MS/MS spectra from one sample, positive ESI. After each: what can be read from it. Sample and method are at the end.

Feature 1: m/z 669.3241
667.340 / 48; 572.432 / 48; 561.327 / 49; 550.253 / 51; 537.275 / 55
517.863 / 68; 489.238 / 55; 462.155 / 62; 386.240 / 48; 375.162 / 62 [C15H28NaO9+]
367.199 / 49; 363.229 / 51 [C23H32NaO2+]; 359.151 / 167; 358.149 / 330; 357.147 / 999 [C22H22NaO3+]
357.083 / 53; 355.086 / 49; 313.271 / 49; 271.121 / 48; 268.082 / 55
257.193 / 70; 177.116 / 119; 166.094 / 57; 165.091 / 62 [C10H13O2+]; 156.115 / 68
140.049 / 71; 133.079 / 66; 89.061 / 99
Call: Ion formula probably C35H50NaO11+. Another ion of the same compound would help confirm this. RT = 326 s

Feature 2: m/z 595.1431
592.360 / 112; 579.149 / 126; 578.142 / 378 [C30H26O12+•]; 577.133 / 573 [C30H25O12+ (loss of H2O)]; 576.987 / 97
563.050 / 92; 555.311 / 100; 534.112 / 92; 509.489 / 89; 475.692 / 86
465.301 / 115; 429.119 / 252 [C22H21O9+]; 401.733 / 143; 386.099 / 137 [C20H18O8+•]; 385.091 / 776 [C20H17O8+]
360.084 / 117 [C18H16O8+•]; 341.062 / 115; 237.076 / 661 [C12H13O5+]; 220.075 / 100; 219.065 / 135 [C12H11O4+]
211.063 / 115; 194.050 / 346; 193.048 / 999; 193.019 / 123; 177.110 / 86
175.137 / 94; 149.023 / 613 [C8H5O3+]; 93.070 / 94 [C7H9+]
Call: The ion is C30H27O13+. RT = 311 s

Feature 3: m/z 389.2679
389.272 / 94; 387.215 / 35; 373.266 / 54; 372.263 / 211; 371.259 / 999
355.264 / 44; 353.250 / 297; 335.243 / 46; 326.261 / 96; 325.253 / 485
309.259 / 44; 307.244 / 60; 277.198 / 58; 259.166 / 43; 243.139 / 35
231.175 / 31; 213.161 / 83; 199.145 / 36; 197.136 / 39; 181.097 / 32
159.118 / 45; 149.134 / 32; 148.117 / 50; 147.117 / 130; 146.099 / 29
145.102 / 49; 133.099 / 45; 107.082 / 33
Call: The ion is C24H37O4+. A better scan would help confirm this. RT = 316 s

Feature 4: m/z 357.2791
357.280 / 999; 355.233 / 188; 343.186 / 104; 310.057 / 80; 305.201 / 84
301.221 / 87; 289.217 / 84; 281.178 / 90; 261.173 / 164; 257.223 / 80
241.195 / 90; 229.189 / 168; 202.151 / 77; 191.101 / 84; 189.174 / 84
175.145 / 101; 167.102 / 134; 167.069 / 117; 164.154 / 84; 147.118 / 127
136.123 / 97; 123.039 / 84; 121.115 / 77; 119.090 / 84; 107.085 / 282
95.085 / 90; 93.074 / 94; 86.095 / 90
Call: Losses from the precursor: C5H8 to 289.217. Fragments with one fitting formula: 107.085 C8H11+, 95.085 C7H11+. Formula: undetermined. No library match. RT = 311 s

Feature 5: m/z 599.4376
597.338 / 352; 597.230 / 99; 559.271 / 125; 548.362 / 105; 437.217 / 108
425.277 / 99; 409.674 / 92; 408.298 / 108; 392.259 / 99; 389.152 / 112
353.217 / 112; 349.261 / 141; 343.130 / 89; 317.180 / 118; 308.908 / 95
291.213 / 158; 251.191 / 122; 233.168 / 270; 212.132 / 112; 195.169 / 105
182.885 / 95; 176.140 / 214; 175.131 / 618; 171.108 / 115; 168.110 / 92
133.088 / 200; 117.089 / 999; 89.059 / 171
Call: The ion is C30H63O11+. A better scan would help confirm this. Some main peaks are unassigned, so the spectrum may be mixed. RT = 309 s

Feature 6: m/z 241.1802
241.180 / 999 [precursor]; 223.170 / 31 [C14H23O2+ (loss of H2O)]; 205.157 / 6; 199.168 / 23; 195.174 / 7
182.164 / 14; 181.159 / 127 [C12H21O+ (loss of C2H4O2)]; 181.132 / 7; 177.162 / 30; 163.145 / 8
155.146 / 5; 149.097 / 8; 142.132 / 15; 141.127 / 190 [C9H17O+]; 135.117 / 5
129.055 / 10 [C6H9O3+]; 123.117 / 26 [C9H15+]; 121.101 / 17 [C9H13+]; 111.043 / 14; 109.101 / 17 [C8H13+]
108.088 / 6; 107.085 / 7; 95.084 / 14; 83.050 / 9 [C5H7O+]; 81.069 / 25 [C6H9+]
Call: C14H25O3+; most likely C14H24O3 as [M+H]+. No structure assigned. RT = 301 s.
Chance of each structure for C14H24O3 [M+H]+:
- CCCCCCCCC(=O)CC1CCC(=O)O1 (in silico), p=0.19
- not listed, p=0.81

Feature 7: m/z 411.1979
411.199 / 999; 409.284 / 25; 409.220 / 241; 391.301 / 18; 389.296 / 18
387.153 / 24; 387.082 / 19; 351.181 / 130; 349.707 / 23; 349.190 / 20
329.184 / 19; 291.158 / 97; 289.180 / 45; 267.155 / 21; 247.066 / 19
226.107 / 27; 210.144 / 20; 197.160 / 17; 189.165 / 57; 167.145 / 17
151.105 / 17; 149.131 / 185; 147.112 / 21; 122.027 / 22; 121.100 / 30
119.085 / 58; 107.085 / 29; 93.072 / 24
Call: The ion is C19H32NaO8+. A better scan would help confirm this. RT = 321 s

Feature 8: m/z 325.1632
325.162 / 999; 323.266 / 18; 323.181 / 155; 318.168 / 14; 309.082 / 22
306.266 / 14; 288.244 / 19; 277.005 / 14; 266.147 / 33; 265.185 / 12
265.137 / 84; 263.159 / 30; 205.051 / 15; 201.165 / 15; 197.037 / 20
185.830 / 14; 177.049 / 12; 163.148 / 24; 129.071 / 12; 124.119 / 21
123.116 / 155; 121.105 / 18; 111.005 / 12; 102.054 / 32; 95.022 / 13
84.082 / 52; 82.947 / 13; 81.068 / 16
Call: Fragments with one fitting formula: 163.148 C12H19+, 123.116 C9H15+, 102.054 C4H8NO2+. Formula: undetermined. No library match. RT = 308 s

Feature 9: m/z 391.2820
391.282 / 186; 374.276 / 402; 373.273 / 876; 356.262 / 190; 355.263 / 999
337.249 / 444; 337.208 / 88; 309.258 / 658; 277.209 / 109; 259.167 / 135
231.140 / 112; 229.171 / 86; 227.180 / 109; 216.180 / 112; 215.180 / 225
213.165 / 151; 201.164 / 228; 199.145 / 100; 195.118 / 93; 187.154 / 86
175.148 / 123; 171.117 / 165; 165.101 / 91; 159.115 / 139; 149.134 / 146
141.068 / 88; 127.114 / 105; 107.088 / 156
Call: Losses from the precursor: 3 H2O to 337.249. Fragments with one fitting formula: 171.117 C13H15+. Formula: undetermined. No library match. RT = 315 s

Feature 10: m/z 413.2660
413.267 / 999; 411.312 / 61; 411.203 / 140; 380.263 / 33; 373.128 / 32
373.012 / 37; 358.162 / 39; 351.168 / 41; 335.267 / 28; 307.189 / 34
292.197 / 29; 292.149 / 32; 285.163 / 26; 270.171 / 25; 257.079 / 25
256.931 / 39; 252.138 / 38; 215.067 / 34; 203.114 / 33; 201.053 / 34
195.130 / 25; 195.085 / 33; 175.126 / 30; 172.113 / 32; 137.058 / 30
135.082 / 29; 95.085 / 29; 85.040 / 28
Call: Ion formula probably C24H38NaO4+. A better scan would help confirm this. RT = 314 s

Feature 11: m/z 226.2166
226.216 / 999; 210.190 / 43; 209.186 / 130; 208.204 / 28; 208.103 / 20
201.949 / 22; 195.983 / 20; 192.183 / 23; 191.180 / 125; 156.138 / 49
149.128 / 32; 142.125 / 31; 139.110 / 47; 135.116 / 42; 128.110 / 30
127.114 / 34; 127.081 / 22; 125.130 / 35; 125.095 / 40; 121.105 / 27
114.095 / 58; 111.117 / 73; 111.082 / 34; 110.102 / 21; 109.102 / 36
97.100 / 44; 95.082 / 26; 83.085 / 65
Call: The ion is C14H28NO+. RT = 299 s

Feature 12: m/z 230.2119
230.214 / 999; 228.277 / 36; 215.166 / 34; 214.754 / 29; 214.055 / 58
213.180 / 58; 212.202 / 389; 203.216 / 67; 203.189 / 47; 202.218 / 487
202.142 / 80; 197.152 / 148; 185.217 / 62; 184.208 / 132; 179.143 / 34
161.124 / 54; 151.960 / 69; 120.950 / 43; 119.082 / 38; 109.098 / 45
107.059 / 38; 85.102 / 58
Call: Losses from the precursor: H2O to 212.202, CO to 202.218. Formula: undetermined. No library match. RT = 321 s

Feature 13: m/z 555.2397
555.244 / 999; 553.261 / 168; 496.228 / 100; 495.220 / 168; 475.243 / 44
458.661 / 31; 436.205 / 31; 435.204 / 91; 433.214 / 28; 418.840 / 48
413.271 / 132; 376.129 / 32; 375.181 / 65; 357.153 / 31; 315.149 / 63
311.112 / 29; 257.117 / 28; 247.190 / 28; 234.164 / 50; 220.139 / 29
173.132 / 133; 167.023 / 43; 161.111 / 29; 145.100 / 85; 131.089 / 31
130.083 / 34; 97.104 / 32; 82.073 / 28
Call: Ion formula probably C25H40NaO12+. A better scan would help confirm this. RT = 313 s

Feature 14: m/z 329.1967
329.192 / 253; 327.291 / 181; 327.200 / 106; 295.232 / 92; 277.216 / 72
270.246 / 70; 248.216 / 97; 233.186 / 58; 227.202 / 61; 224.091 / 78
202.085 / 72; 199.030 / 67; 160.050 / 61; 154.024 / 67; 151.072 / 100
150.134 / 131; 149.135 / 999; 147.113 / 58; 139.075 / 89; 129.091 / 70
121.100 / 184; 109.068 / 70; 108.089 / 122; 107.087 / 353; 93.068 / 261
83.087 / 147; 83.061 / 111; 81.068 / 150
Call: The ion is C17H29O6+. A better scan would help confirm this. Some main peaks are unassigned, so the spectrum may be mixed. RT = 324 s

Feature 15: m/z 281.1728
281.173 / 999 [precursor]; 279.250 / 6; 279.154 / 10; 279.041 / 5; 278.178 / 10
276.115 / 6; 273.140 / 7; 265.176 / 12; 264.165 / 9; 263.162 / 110 [C14H24NaO3+ (loss of H2O)]
239.165 / 10; 235.167 / 10 [C13H24NaO2+ (loss of CH2O2)]; 220.161 / 6; 219.177 / 7; 179.144 / 9 [C12H19O+]
169.122 / 11 [C10H17O2+]; 119.086 / 7 [C9H11+]; 95.087 / 8; 93.071 / 11 [C7H9+]; 83.085 / 8 [C6H11+]
82.073 / 8
Call: Ion formula probably C14H26NaO4+. RT = 301 s

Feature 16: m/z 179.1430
179.142 / 999 [precursor]; 162.136 / 47; 161.132 / 495 [C12H17+ (loss of H2O)]; 146.969 / 35; 137.099 / 21
135.118 / 221; 133.104 / 128; 123.111 / 43; 123.079 / 31; 121.100 / 55
119.085 / 128 [C9H11+ (loss of C3H8O)]; 119.049 / 47; 113.094 / 23; 107.085 / 103 [C8H11+ (loss of C4H8O)]; 105.068 / 40
105.049 / 27; 95.082 / 85; 93.070 / 68 [C7H9+ (loss of C5H10O)]; 91.073 / 47; 91.052 / 65
82.077 / 18; 81.069 / 25 [C6H9+ (loss of C6H10O)]; 79.053 / 24
Call: The ion is C12H19O+. A better scan would help confirm this. RT = 319 s

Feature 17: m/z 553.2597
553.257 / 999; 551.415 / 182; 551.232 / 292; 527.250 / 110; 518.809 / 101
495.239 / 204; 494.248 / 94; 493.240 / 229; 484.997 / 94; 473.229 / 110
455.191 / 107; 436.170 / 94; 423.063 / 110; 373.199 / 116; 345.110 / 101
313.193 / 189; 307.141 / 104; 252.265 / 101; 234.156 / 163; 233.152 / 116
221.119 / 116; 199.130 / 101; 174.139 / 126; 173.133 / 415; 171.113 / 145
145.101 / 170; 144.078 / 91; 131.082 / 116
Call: Fragments with one fitting formula: 173.133 C13H17+, 171.113 C8H15N2O2+, 145.101 C11H13+. Formula: undetermined. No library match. RT = 316 s

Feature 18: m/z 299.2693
299.270 / 999 [precursor]; 257.258 / 58 [C15H33N2O+ (loss of C2H2O)]; 240.233 / 60; 146.138 / 61; 145.134 / 727 [C7H17N2O+]
129.110 / 52; 128.108 / 256 [C7H14NO+]; 86.096 / 176 [C5H12N+]; 84.082 / 30; 81.070 / 21
Call: Ion formula probably C17H35N2O2+. A better scan would help confirm this. RT = 303 s

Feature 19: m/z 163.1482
163.148 / 999 [precursor]; 135.121 / 13; 133.105 / 8; 122.111 / 10; 121.102 / 149
119.086 / 15 [C9H11+ (loss of C3H8)]; 109.103 / 6; 107.085 / 121 [C8H11+ (loss of C4H8)]; 96.087 / 11; 95.084 / 59
93.068 / 32; 83.086 / 8; 82.073 / 7; 81.070 / 65 [C6H9+ (loss of C6H10)]; 79.054 / 52 [C6H7+ (loss of C6H12)]
Call: The ion is C12H19+. A better scan would help confirm this. RT = 302 s

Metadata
Organism: Homo sapiens
Mass spectrometer: maXis
Study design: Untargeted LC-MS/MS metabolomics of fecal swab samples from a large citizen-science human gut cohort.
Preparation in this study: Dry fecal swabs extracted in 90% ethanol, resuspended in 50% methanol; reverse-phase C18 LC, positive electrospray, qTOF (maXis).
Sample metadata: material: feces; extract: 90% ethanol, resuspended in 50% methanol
Dataset: AmericanGut3K dataset
